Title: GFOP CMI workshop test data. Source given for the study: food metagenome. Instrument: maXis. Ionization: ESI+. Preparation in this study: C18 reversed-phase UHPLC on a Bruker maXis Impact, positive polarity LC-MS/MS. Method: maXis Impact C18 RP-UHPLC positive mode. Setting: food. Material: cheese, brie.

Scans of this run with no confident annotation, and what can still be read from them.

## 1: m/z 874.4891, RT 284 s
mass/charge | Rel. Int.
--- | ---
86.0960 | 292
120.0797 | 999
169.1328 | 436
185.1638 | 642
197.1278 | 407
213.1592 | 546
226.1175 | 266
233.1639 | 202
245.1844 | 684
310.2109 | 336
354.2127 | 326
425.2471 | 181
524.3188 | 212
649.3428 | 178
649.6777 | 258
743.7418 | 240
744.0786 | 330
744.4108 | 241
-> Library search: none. No formula scored well. Fragments with one fitting formula: 120.0797 C8H10N+, 86.0960 C5H12N+. Commonly read as 120.0797 (phenylalanine immonium), 86.0960 (leucine or isoleucine immonium), though other structures fit.

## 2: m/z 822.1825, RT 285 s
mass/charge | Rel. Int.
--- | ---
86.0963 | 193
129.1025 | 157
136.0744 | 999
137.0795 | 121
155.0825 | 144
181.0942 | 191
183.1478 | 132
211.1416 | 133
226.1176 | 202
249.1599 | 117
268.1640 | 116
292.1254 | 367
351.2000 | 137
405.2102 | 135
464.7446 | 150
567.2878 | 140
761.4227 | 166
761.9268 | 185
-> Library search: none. No formula scored well. Fragments with one fitting formula: 129.1025 C6H13N2O+, 86.0963 C5H12N+. Commonly read as 86.0963 (leucine or isoleucine immonium), though other structures fit.

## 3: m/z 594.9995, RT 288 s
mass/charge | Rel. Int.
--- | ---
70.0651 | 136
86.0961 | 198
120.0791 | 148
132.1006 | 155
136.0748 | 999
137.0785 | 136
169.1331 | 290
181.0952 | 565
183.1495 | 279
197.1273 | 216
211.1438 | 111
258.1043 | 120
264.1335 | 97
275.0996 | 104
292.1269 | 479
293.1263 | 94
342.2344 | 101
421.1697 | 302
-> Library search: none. No formula scored well. Fragments with one fitting formula: 86.0961 C5H12N+, 70.0651 C4H8N+. Commonly read as 86.0961 (leucine or isoleucine immonium), though other structures fit.

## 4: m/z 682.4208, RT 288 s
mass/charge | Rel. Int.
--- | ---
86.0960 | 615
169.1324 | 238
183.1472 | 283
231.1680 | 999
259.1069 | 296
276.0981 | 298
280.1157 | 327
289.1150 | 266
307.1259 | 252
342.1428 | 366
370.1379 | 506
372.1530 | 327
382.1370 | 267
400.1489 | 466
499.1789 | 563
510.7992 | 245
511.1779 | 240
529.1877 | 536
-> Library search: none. No formula scored well. Fragments with one fitting formula: 86.0960 C5H12N+. Commonly read as 86.0960 (leucine or isoleucine immonium), though other structures fit.

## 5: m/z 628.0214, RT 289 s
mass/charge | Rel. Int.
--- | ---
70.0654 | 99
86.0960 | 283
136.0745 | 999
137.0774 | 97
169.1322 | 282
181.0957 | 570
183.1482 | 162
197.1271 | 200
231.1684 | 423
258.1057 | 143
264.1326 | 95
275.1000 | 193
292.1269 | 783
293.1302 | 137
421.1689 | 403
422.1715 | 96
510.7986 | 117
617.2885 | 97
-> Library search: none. No formula scored well. Fragments with one fitting formula: 86.0960 C5H12N+, 70.0654 C4H8N+. Commonly read as 86.0960 (leucine or isoleucine immonium), though other structures fit.

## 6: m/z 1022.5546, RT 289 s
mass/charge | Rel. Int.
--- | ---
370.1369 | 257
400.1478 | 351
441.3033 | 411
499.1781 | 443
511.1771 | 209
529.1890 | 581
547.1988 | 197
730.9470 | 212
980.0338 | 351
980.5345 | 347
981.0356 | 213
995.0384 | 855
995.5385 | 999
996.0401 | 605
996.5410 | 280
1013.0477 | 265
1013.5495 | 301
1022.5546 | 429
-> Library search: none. No formula scored well. Neutral losses: HCN to 995.5385.

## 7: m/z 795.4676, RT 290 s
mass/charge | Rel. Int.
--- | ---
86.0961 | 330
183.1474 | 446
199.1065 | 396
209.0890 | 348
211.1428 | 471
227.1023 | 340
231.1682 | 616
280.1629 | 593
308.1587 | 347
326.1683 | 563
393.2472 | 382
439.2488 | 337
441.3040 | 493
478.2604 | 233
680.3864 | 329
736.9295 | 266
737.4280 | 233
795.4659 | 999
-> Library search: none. No formula scored well. Fragments with one fitting formula: 86.0961 C5H12N+. Commonly read as 86.0961 (leucine or isoleucine immonium), though other structures fit.

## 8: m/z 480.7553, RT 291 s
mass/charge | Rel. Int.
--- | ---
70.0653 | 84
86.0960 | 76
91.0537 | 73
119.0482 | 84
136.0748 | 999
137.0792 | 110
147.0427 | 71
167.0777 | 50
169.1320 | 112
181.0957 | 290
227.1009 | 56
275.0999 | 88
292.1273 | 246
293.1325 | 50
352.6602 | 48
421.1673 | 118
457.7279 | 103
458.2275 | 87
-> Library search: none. No formula scored well. Fragments with one fitting formula: 91.0537 C7H7+, 86.0960 C5H12N+, 70.0653 C4H8N+.

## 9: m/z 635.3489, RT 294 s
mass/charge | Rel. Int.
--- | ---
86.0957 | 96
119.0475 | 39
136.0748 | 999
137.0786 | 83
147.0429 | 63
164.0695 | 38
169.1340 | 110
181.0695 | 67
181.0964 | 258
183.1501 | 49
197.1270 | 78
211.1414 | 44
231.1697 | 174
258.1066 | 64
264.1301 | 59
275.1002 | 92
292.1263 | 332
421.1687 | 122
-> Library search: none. No formula scored well. Fragments with one fitting formula: 169.1340 C9H17N2O+, 86.0957 C5H12N+.

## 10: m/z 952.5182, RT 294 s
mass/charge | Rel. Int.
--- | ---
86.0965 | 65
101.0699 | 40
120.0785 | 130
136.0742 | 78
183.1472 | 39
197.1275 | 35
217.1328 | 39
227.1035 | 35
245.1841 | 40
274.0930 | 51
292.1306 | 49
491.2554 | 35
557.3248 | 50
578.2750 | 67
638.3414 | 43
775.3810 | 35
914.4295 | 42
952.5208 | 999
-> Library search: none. No formula scored well. Fragments with one fitting formula: 101.0699 C4H9N2O+, 86.0965 C5H12N+. Commonly read as 86.0965 (leucine or isoleucine immonium), though other structures fit.

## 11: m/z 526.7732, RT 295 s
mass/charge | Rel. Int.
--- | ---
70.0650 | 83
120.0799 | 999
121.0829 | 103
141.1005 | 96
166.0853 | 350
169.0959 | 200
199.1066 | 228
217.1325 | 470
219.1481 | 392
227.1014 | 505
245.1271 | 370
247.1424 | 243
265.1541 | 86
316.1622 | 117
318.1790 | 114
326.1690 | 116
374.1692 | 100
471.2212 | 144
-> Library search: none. No formula scored well. Fragments with one fitting formula: 120.0799 C8H10N+, 70.0650 C4H8N+. Commonly read as 120.0799 (phenylalanine immonium), though other structures fit.

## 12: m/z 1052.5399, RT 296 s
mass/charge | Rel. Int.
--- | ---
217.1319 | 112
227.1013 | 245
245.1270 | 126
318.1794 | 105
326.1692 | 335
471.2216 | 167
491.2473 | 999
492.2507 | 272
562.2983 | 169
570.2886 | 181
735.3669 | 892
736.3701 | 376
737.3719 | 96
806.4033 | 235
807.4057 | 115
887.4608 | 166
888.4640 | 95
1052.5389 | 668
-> Tentatively CC(NC(=O)C(NC(=O)C(N)Cc1ccccc1)C(C)C)C(=O)N1CCCC1C(=O)NC(Cc1ccccc1)C(=O)N1CCCC1C(=O)NC(CCC(=O)O)C(=O)NC(C(=O)NC(Cc1ccccc1)C(=O)O)C(C)C or a related isomer (C55H73N9O12, [M+H]+). Likely class: Carboxylic acids and derivatives.
Assigned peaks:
1052.5389 precursor
245.1270 C14H17N2O2+
227.1013 C10H15N2O4+
Candidates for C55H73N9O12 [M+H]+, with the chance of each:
CC(NC(=O)C(NC(=O)C(N)Cc1ccccc1)C(C)C)C(=O)N1CCCC1C(=O)NC(Cc1ccccc1)C(=O)N1CCCC1C(=O)NC(CCC(=O)O)C(=O)NC(C(=O)NC(Cc1ccccc1)C(=O)O)C(C)C (67%)
something else (33%)

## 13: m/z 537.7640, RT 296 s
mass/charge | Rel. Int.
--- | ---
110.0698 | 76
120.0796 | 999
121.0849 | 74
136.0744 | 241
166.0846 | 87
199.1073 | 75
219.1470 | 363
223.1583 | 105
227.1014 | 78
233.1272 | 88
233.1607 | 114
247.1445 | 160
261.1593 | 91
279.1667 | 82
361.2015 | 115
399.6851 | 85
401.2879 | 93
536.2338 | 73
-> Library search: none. No formula scored well.

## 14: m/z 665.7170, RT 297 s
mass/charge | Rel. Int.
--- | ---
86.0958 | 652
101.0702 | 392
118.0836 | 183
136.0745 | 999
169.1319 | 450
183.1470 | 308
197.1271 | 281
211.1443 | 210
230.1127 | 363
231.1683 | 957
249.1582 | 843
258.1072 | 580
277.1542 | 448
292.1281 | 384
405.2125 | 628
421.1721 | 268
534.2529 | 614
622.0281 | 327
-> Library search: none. No formula scored well. Fragments with one fitting formula: 101.0702 C4H9N2O+, 86.0958 C5H12N+. Commonly read as 86.0958 (leucine or isoleucine immonium), though other structures fit.

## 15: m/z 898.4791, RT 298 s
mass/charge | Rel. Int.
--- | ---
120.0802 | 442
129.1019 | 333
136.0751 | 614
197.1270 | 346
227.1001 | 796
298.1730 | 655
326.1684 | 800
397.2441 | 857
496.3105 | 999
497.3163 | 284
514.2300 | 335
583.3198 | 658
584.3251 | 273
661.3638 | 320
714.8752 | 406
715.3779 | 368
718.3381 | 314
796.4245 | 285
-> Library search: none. No formula scored well. Fragments with one fitting formula: 120.0802 C8H10N+. Commonly read as 120.0802 (phenylalanine immonium), though other structures fit.

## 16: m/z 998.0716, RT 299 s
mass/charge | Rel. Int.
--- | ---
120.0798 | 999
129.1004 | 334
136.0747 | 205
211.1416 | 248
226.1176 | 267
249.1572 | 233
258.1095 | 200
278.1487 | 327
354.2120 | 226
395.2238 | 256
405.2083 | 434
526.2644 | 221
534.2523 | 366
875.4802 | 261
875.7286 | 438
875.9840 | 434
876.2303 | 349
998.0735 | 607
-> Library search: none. No formula scored well. Fragments with one fitting formula: 120.0798 C8H10N+. Commonly read as 120.0798 (phenylalanine immonium), though other structures fit.

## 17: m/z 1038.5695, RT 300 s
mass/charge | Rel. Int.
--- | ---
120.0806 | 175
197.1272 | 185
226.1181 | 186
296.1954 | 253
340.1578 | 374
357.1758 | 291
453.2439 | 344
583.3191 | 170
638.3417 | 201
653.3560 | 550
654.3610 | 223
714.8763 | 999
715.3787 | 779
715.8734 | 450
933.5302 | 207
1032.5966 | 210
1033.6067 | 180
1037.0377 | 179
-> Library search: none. No formula scored well. Fragments with one fitting formula: 120.0806 C8H10N+. Commonly read as 120.0806 (phenylalanine immonium), though other structures fit.

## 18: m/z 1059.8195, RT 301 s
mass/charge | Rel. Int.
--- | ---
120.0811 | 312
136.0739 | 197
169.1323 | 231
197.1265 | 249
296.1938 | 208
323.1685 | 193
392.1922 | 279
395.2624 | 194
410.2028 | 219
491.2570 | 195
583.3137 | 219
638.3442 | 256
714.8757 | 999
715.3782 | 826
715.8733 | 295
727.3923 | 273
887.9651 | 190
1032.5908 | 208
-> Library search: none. No formula scored well. Fragments with one fitting formula: 120.0811 C8H10N+. Commonly read as 120.0811 (phenylalanine immonium), though other structures fit.

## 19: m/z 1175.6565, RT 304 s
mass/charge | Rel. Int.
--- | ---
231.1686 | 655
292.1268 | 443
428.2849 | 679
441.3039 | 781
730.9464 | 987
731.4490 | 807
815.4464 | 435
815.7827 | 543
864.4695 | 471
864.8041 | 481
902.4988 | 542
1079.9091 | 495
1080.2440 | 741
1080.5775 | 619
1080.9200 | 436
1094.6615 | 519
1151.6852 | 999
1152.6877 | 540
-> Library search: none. No formula scored well.

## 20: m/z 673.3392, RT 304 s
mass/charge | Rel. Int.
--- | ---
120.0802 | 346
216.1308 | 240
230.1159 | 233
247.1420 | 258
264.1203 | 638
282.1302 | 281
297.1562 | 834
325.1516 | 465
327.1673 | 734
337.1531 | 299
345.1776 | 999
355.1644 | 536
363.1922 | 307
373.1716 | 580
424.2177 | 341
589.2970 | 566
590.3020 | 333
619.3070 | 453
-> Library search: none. No formula scored well. Neutral losses: 3 H2O to 619.3070. Fragments with one fitting formula: 120.0802 C8H10N+. Commonly read as 120.0802 (phenylalanine immonium), though other structures fit.

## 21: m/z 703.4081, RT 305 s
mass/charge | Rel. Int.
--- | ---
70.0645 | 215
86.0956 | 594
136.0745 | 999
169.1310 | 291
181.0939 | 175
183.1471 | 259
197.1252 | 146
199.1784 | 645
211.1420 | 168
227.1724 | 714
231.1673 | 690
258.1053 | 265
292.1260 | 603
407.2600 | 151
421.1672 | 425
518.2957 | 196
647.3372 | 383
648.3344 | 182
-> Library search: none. No formula scored well. Fragments with one fitting formula: 86.0956 C5H12N+, 70.0645 C4H8N+. Commonly read as 86.0956 (leucine or isoleucine immonium), 70.0645 (proline immonium), though other structures fit.

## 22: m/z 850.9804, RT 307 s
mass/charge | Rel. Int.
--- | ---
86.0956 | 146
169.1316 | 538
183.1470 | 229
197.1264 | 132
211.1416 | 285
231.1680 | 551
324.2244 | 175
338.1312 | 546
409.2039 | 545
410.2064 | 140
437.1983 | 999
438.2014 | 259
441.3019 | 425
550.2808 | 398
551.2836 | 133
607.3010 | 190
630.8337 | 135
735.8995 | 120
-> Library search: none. No formula scored well. Fragments with one fitting formula: 86.0956 C5H12N+.

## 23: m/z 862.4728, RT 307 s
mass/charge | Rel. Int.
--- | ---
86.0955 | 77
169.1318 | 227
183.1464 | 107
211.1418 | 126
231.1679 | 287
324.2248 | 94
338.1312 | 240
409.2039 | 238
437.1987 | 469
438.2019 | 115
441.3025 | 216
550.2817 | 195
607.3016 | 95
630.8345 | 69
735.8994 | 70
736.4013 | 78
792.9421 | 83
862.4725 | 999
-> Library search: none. No formula scored well. Fragments with one fitting formula: 86.0955 C5H12N+. Commonly read as 86.0955 (leucine or isoleucine immonium), though other structures fit.

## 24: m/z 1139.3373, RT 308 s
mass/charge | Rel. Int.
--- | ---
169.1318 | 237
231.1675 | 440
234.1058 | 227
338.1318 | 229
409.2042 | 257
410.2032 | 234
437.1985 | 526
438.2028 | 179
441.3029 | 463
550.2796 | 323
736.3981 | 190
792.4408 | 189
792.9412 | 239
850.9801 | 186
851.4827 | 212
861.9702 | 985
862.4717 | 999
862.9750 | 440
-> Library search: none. No formula scored well.

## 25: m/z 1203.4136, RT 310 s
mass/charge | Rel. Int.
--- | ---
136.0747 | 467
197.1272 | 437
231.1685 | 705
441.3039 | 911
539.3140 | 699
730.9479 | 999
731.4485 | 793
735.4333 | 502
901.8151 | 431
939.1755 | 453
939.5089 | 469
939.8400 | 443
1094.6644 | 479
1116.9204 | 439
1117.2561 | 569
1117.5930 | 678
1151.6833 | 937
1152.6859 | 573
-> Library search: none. No formula scored well.
